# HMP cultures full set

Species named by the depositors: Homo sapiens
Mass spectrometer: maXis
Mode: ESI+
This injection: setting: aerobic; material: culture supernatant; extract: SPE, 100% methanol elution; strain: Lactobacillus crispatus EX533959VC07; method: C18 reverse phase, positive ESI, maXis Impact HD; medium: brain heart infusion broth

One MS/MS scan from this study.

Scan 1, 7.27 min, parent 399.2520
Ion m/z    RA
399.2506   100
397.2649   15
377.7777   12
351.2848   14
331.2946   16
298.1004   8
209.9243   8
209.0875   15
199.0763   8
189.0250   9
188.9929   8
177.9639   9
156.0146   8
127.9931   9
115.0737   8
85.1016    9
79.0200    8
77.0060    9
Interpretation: Tentative composition C23H36NaO4+. This ion alone may not settle the call.
